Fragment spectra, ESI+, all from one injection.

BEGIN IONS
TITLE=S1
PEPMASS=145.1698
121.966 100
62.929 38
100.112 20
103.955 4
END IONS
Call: Mass differences fit C2H7N to 100.112. Likely formula C8H20N2 ([M+H]+, ion C8H21N2+). Some main peaks are unassigned, so the spectrum may be mixed. Eluted at 9.5 min.

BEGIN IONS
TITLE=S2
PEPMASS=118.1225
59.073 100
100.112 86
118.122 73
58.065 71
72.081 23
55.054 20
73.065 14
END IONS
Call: Mass differences fit H2O to 100.112, C2H7N to 73.065, C2H6O to 72.081. Likely N,N-Diethylethanolamine, CCN(CC)CCO (C6H15NO, [M+H]+). Class: Organonitrogen compounds. Eluted at 9.4 min.
Ranked candidates for C6H15NO [M+H]+: N,N-Diethylethanolamine, CCN(CC)CCO, p=0.85; none of these, p=0.15

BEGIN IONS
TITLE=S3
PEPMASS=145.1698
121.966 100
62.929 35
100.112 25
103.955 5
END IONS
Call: Mass differences fit C2H7N to 100.112. Likely formula C8H20N2 ([M+H]+, ion C8H21N2+). Some main peaks are unassigned, so the spectrum may be mixed. Eluted at 9.4 min.

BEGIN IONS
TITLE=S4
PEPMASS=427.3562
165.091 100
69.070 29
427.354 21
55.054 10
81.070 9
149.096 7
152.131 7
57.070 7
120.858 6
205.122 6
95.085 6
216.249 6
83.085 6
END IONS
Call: Likely formula C29H46O2 ([M+H]+, ion C29H47O2+). Class: Prenol lipids. Eluted at 9.4 min.
Ranked candidates for C29H46O2 [M+H]+: CC(C)=CCCC(C)=CCCC(C)CCCC1(C)CCc2c(C)c(O)c(C)c(C)c2O1, p=0.49; none of these, p=0.51

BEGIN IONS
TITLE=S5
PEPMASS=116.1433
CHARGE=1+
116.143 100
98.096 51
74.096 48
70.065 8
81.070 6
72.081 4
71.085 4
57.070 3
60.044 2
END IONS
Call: Mass differences fit C3H6 to 74.096. Likely formula C7H17N ([M+H]+, ion C7H18N+). Eluted at 9.5 min.

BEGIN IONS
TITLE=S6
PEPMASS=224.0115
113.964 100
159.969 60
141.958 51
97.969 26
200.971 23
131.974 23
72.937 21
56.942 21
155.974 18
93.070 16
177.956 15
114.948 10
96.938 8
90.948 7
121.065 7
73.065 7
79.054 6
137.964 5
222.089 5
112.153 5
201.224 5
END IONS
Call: Reads as inorganic or metal-containing ion. Eluted at 9.6 min.

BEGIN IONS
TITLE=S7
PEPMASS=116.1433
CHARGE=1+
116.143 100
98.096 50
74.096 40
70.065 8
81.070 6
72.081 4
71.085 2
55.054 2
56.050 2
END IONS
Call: Mass differences fit C3H6 to 74.096. Likely formula C7H17N ([M+H]+, ion C7H18N+). Eluted at 9.6 min.

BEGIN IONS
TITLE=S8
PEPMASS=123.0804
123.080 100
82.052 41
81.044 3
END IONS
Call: Ion formula probably C8H11O+. This scan alone may not settle the call. Eluted at 9.6 min.

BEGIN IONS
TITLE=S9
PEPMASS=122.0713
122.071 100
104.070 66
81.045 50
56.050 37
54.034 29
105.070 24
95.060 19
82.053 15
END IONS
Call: Mass differences fit HCN to 95.060. Ion formula probably C6H8N3+. Eluted at 9.6 min.

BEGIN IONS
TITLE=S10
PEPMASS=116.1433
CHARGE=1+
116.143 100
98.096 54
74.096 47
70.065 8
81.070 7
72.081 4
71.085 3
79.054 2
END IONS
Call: Mass differences fit C3H6 to 74.096. Likely formula C7H17N ([M+H]+, ion C7H18N+). Eluted at 9.5 min.

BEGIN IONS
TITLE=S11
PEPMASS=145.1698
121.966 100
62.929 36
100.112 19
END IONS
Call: Mass differences fit C2H7N to 100.112. Likely formula C8H20N2 ([M+H]+, ion C8H21N2+). Some main peaks are unassigned, so the spectrum may be mixed. Eluted at 9.6 min.

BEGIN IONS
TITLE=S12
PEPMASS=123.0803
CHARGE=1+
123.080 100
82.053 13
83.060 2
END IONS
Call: Ion formula probably C8H11O+. This scan alone may not settle the call. Eluted at 9.4 min.

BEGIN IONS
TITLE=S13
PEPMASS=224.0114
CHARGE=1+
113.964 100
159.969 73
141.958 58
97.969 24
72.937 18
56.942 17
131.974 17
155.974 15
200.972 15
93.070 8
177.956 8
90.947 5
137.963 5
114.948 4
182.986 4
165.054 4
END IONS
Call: Reads as inorganic or metal-containing ion. Eluted at 9.5 min.

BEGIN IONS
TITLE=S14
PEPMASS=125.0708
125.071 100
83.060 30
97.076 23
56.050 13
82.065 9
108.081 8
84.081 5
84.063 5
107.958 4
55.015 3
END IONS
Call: Mass differences fit CO to 97.076, C2H2O to 83.060, HNCO to 82.065. Likely formula C6H8N2O ([M+H]+, ion C6H9N2O+). Eluted at 9.6 min.

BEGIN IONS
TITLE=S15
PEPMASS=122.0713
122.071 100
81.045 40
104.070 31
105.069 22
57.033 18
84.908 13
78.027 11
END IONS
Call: Ion formula C6H8N3+; adduct and structure open. Eluted at 9.7 min.

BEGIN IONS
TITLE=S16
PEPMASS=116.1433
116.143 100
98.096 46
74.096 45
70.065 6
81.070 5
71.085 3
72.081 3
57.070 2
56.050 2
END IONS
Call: Mass differences fit C3H6 to 74.096. Likely formula C7H17N ([M+H]+, ion C7H18N+). Eluted at 9.4 min.

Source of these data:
Organism: Mus musculus
Mass spectrometer: Q Exactive
Project: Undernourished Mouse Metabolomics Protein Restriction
